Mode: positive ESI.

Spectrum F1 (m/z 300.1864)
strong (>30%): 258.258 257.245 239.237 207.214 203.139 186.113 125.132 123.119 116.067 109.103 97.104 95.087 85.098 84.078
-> Low-mass fragments fit 125.132 C9H17+, 109.103 C8H13+, 95.087 C7H11+. No confident formula. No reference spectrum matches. Observed at 5.1 min.

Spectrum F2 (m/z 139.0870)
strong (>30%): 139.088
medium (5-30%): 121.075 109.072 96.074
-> Ion formula C7H11N2O+; adduct and structure open. A better scan would help confirm this. Observed at 4.8 min.

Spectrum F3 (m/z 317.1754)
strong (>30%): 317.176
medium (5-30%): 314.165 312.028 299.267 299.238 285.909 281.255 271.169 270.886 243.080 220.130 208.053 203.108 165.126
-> Best ion formula, uncertain: C17H26NaO4+. This ion alone may not settle the call. Observed at 5.1 min.

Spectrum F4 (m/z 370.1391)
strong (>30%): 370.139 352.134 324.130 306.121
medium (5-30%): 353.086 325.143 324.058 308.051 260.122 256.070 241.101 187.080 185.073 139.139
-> Neutral losses: CH2O2 + H2O to 306.121. No confident formula. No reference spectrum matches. Observed at 4.6 min.

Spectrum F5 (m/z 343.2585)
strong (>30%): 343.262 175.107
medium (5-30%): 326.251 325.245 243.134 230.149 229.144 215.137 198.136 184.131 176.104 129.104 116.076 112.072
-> Best ion formula, uncertain: C18H35N2O4+. A better scan would help confirm this. Observed at 4.7 min.
Assigned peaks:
343.262 precursor
325.245 C18H33N2O3+ (H2O lost)
243.134 C11H19N2O4+
229.144 C12H21O4+
215.137 C10H19N2O3+
184.131 C10H18NO2+
175.107 C7H15N2O3+

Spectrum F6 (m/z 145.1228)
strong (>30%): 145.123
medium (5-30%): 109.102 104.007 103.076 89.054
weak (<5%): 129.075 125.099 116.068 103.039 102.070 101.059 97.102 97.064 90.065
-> Ion C8H17O2+, likely [M+H]+ of C8H16O2; structure open. Observed at 4.6 min.

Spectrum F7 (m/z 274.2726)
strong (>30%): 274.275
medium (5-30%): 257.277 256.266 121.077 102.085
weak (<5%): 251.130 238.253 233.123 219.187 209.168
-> Best ion formula, uncertain: C16H36NO2+. Observed at 4.7 min.

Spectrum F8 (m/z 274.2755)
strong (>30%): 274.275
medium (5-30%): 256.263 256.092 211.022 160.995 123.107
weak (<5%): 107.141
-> Best ion formula, uncertain: C16H36NO2+. A better scan would help confirm this. Observed at 4.7 min.

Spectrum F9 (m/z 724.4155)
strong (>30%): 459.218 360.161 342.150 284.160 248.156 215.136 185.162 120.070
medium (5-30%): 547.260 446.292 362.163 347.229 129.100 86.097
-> Low-mass fragments fit 86.097 C5H12N+. No confident formula. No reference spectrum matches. Observed at 4.6 min.

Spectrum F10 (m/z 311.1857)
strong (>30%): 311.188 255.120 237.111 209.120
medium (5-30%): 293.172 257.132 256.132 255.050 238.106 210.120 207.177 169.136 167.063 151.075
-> Best ion formula, uncertain: C17H27O5+. A better scan would help confirm this. Observed at 4.9 min.
Assigned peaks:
311.188 precursor
293.172 C17H25O4+ (H2O lost)
255.120 C13H19O5+ (C4H8 lost)
237.111 C13H17O4+ (C4H10O lost)
151.075 C9H11O2+

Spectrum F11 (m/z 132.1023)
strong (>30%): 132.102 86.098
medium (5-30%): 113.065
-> Ion formula C6H14NO2+; adduct and structure open. A better scan would help confirm this. Observed at 4.8 min.

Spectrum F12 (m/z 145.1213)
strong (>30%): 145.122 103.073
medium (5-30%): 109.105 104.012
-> Best ion formula, uncertain: C8H17O2+. Observed at 4.6 min.

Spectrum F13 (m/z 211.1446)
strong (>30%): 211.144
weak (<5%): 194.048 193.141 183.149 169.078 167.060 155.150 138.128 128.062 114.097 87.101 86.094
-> [M+H]+ of C11H18N2O2; a weak lead is Cyclo(proline-leucine), CC(C)CC1NC(=O)C2CCCN2C1=O or something close to it. Observed at 4.6 min.

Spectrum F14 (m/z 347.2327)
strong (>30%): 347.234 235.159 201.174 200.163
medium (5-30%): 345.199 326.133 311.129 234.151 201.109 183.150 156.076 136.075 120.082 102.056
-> Neutral losses: C6H10O4 to 201.174. Low-mass fragments fit 102.056 C4H8NO2+. No confident formula. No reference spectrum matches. Observed at 4.9 min.

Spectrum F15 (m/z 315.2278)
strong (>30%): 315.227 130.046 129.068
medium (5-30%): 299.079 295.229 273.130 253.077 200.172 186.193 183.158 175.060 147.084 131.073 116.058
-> Best ion formula, uncertain: C16H31N2O4+. A better scan would help confirm this. Much of the strong signal is not assigned to this ion. Observed at 4.5 min.

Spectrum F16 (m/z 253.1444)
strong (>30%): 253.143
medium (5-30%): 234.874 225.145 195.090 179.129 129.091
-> Ion formula C14H21O4+; adduct and structure open. A better scan would help confirm this. Observed at 5.0 min.

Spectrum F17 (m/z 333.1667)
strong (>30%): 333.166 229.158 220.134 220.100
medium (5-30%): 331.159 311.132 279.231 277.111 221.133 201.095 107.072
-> Best ion formula, uncertain: C17H26NaO5+. This ion alone may not settle the call. Much of the strong signal is not assigned to this ion. Observed at 4.9 min.

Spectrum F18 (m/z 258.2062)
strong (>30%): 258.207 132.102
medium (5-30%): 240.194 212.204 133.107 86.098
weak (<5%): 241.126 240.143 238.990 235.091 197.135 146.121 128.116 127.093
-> Ion C14H28NO3+, likely [M+H]+ of C14H27NO3; structure open. A better scan would help confirm this. Observed at 5.0 min.
Assigned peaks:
258.207 precursor
240.194 C14H26NO2+ (H2O lost)
132.102 C6H14NO2+
86.098 C5H12N+

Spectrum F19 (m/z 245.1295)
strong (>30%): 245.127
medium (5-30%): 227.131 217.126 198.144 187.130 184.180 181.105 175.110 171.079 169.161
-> Best ion formula, uncertain: C14H17N2O2+. A better scan would help confirm this. Observed at 4.5 min.

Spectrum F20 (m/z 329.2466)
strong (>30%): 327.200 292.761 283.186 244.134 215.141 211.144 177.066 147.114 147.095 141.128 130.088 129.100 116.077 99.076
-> Best ion formula, uncertain: C17H33N2O4+. A better scan would help confirm this. Observed at 4.5 min.

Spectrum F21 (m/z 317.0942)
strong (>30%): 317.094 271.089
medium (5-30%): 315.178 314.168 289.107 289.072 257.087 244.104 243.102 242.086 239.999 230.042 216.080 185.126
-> Best ion formula, uncertain: C19H13N2O3+. A better scan would help confirm this. Observed at 5.1 min.

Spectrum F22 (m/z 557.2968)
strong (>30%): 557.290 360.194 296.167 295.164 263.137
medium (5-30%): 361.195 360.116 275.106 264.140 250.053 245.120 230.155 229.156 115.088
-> Ion C29H41N4O7+, likely [M+H]+ of C29H40N4O7; structure open. A better scan would help confirm this. Observed at 4.6 min.
Assigned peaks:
557.290 precursor
360.116 C17H18N3O6+
275.106 C19H15O2+
230.155 C15H20NO+
115.088 C5H11N2O+

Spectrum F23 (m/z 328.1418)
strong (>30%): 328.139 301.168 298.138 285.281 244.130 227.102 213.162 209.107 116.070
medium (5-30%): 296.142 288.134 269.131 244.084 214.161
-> Low-mass fragments fit 116.070 C5H10NO2+. No confident formula. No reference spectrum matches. Observed at 4.6 min.

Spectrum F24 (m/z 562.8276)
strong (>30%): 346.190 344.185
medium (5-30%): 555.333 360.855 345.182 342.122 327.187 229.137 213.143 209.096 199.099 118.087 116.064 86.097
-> Low-mass fragments fit 118.087 C5H12NO2+, 86.097 C5H12N+. No confident formula. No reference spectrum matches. Observed at 4.9 min.

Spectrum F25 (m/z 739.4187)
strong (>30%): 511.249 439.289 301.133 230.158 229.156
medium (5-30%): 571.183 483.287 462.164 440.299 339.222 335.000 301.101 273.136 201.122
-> Best ion formula, uncertain: C37H55N8O8+. A better scan would help confirm this. Observed at 4.8 min.

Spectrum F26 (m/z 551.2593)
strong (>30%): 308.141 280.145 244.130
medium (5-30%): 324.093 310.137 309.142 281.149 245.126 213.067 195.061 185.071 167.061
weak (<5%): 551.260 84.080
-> Ion C28H35N6O6+, likely [M+H]+ of C28H34N6O6; structure open. Observed at 4.5 min.
Assigned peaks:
551.260 precursor
324.093 C12H14N5O6+
310.137 C14H20N3O5+
280.145 C17H18N3O+
185.071 C11H9N2O+
167.061 C11H7N2+

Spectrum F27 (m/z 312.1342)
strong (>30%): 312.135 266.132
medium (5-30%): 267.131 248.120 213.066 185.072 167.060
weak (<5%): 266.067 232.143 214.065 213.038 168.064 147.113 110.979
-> [M+H]+ of C17H17N3O3; best candidate, uncertain: CC(C)C(NC(=O)c1cc2c(cn1)[nH]c1ccccc12)C(=O)O. Observed at 4.9 min.
Candidates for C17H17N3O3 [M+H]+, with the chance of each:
CC(C)C(NC(=O)c1cc2c(cn1)[nH]c1ccccc12)C(=O)O 0.53
CC(C)C(NC(=O)c1nccc2c1[nH]c1ccccc12)C(=O)O (in silico) 0.05
something else 0.42
Assigned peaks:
312.135 precursor
266.132 C16H16N3O+ (CH2O2 lost)
248.120 C16H14N3+ (CH2O2 + H2O lost)
213.066 C12H9N2O2+ (C5H9NO lost)
185.072 C11H9N2O+
167.060 C11H7N2+

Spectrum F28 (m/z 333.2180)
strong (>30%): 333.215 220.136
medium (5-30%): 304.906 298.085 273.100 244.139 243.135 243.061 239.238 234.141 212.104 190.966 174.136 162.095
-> Best ion formula, uncertain: C19H29N2O3+. A better scan would help confirm this. Much of the strong signal is not assigned to this ion. Observed at 4.9 min.

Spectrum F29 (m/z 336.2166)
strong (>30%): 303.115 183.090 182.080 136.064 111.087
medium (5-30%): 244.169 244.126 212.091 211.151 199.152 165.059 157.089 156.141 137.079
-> Best ion formula, uncertain: C19H30NO4+. Observed at 5.0 min.

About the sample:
Sample origin: Staphylococcus epidermidis
Instrument: maXis
This injection: material: bacterial culture supernatant extract; extract: methanol; setting: healthy human skin isolate; medium: Tryptic Soy Broth
Study: Staphylococcus healthy skin isolates
Accession: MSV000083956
